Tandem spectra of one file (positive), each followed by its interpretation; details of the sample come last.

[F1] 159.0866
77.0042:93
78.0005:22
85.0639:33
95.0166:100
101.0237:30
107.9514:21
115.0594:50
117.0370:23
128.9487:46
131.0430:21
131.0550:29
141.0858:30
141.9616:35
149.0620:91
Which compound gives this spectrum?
Precursor loses C2H4 to 131.0550. Eluted at 126 s.

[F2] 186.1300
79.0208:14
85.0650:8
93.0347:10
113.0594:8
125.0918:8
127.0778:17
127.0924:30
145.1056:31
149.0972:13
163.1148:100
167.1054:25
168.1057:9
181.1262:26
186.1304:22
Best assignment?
Unassigned. Eluted at 155 s.

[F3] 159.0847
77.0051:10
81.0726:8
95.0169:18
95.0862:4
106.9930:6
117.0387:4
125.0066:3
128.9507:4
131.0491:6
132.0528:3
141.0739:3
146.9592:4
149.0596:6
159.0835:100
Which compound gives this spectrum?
Tentative composition C8H15OS+. A better scan would help confirm this. Eluted at 139 s.

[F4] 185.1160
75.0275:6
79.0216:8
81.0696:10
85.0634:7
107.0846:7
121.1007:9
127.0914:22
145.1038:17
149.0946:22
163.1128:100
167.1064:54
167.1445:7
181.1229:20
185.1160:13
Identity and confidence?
Precursor loses 2 H2O to 149.0946. Low-mass fragments fit 121.1007 C9H13+, 107.0846 C8H11+, 81.0696 C6H9+. Eluted at 151 s.

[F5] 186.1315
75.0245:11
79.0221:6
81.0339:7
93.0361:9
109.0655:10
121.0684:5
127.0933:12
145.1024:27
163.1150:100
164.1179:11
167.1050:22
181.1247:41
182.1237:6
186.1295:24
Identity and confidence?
Not annotated. Eluted at 154 s.

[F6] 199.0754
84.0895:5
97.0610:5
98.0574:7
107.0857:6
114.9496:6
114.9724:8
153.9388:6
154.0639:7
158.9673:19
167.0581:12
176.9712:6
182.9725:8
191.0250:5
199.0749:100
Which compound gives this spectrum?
Tentative composition C13H11O2+. Another ion of the same compound would help confirm this. Eluted at 136 s.

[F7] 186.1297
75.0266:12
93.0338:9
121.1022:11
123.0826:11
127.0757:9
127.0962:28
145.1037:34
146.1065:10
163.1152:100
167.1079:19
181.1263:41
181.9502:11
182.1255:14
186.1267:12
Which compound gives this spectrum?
Unassigned. Eluted at 149 s.

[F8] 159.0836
77.0057:39 [C2H5OS+ (loss of C6H10)]
81.0697:4 [C6H9+ (loss of C2H6OS)]
95.0160:13
95.0896:2
106.9921:3
113.0302:2
117.0398:4
128.9501:3
131.0528:5 [C6H11OS+ (loss of C2H4)]
141.0714:3
146.9630:3
149.0622:7
153.9581:3
159.0830:100 [precursor]
What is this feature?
Ion C8H15OS+, likely [M+H]+ of C8H14OS; structure open. A better scan would help confirm this. Confidence 0.74. Eluted at 137 s.

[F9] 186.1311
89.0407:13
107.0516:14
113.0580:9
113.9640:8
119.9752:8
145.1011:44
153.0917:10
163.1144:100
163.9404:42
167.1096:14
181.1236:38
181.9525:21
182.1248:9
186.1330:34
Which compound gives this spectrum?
No confident match or formula. Eluted at 133 s.

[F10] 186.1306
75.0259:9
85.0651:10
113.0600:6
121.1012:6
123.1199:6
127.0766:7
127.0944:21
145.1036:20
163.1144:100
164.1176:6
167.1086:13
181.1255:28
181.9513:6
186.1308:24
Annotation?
No annotation. Eluted at 147 s.

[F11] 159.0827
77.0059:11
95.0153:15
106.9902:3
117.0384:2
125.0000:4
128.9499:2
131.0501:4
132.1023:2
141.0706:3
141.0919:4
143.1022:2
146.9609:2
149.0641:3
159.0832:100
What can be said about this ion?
Tentative composition C8H15OS+. A better scan would help confirm this. Eluted at 140 s.

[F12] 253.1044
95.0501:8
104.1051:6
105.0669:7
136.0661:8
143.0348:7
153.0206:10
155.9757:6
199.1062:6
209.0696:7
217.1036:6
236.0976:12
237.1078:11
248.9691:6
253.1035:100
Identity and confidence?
Tentative composition C11H18NaO5+. Another ion of the same compound would help confirm this. Eluted at 145 s.

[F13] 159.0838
77.0056:18 [C2H5OS+ (loss of C6H10)]
81.0696:6 [C6H9+ (loss of C2H6OS)]
97.9697:2
113.9608:4
117.0373:3 [C5H9OS+ (loss of C3H6)]
124.9984:4
128.9505:4
131.0523:12 [C6H11OS+ (loss of C2H4)]
135.9442:4
141.0739:8 [C8H13S+ (loss of H2O)]
143.0371:3
146.9610:4
154.0973:2
159.0826:100 [precursor]
Annotation?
Ion C8H15OS+, likely [M+H]+ of C8H14OS; structure open. Confidence 0.80. Eluted at 134 s.

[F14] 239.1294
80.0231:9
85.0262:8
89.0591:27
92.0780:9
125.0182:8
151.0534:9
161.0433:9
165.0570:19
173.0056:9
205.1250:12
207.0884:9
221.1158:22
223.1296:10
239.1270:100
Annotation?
Tentative composition C13H19O4+. A better scan would help confirm this. Eluted at 153 s.

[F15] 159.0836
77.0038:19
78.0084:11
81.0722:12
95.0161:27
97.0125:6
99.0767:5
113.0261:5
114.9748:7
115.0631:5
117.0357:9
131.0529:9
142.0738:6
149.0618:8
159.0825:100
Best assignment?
Tentative composition C8H15OS+. A better scan would help confirm this. Eluted at 128 s.

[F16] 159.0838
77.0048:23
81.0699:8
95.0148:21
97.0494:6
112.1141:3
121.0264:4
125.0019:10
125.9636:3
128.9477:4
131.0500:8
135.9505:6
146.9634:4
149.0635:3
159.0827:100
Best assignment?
Tentative composition C8H15OS+. Eluted at 135 s.

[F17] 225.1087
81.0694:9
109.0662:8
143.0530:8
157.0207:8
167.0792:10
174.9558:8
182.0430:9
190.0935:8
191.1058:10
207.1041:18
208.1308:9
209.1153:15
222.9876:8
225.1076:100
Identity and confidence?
Low-mass fragments fit 81.0694 C6H9+. Eluted at 149 s.

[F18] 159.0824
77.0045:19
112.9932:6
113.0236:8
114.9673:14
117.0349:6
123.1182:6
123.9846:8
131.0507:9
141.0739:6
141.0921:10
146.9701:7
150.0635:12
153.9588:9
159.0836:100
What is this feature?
Precursor loses C2H4 to 131.0507, C3H6 to 117.0349. Eluted at 132 s.

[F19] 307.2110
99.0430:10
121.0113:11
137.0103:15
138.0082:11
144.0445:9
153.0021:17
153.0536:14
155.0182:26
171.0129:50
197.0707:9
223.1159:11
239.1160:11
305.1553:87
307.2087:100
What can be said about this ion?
Unknown. Eluted at 152 s.

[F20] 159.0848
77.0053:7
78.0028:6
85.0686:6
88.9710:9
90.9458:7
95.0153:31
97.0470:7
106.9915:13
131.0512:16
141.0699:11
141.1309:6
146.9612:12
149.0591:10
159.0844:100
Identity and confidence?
Tentative composition C8H15OS+. A better scan would help confirm this. Eluted at 130 s.

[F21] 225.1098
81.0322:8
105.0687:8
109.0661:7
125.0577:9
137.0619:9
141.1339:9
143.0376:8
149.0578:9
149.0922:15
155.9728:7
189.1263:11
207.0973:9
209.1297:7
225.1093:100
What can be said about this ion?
Tentative composition C10H18NaO4+. Eluted at 157 s.

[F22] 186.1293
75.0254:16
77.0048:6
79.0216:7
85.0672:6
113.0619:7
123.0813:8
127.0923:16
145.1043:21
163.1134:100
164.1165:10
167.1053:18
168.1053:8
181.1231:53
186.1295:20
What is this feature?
No annotation. Eluted at 153 s.

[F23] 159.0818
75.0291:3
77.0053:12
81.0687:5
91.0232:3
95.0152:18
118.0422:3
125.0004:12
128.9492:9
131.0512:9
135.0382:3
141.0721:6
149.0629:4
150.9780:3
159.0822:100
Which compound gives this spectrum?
Precursor loses H2O to 141.0721, C2H4 to 131.0512. Eluted at 133 s.

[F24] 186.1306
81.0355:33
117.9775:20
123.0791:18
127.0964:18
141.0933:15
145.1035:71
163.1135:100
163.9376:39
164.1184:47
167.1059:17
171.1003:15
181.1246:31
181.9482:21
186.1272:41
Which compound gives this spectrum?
Not annotated. Eluted at 141 s.

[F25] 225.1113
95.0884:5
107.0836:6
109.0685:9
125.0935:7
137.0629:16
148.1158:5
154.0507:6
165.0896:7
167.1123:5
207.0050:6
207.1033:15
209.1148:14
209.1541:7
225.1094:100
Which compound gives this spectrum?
Precursor loses C2H4O2 to 165.0896. Eluted at 155 s.

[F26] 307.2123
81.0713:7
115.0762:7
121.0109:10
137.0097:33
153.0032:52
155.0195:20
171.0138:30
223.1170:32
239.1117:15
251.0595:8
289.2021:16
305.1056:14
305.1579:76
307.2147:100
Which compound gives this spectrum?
Precursor loses H2O to 289.2021. Eluted at 155 s.

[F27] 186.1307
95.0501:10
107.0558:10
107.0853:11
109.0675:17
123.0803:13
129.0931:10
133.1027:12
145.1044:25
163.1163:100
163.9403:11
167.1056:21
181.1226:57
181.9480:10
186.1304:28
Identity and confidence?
Unknown. Eluted at 143 s.

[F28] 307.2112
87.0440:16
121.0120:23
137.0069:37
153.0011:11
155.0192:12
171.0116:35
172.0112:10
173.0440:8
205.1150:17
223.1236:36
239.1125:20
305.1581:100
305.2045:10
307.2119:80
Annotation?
Low-mass fragments fit 87.0440 C4H7O2+. Eluted at 156 s.

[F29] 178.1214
77.0053:4
84.9607:7
119.0485:30 [C8H7O+ (loss of C3H9N)]
130.0678:5
159.0789:6
178.1214:100 [precursor]
Annotation?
Composition C11H16NO+; not identified further. A better scan would help confirm this. Confidence 0.93. Eluted at 134 s.
Candidates for C11H16NO [M]+, with the chance of each: (2-formylphenyl)methyl-trimethylazanium, C[N+](C)(C)Cc1ccccc1C=O, p=0.07 | trimethyl-(4-methylbenzoyl)azanium, Cc1ccc(C(=O)[N+](C)(C)C)cc1, p=0.05 | trimethyl(phenacyl)azanium, C[N+](C)(C)CC(=O)c1ccccc1, p=0.04 | none of these, p=0.84

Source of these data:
MS platform: maXis
Study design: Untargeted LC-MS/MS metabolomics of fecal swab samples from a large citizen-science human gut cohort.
Run type: blank
Title: AmericanGut3K dataset
Accession: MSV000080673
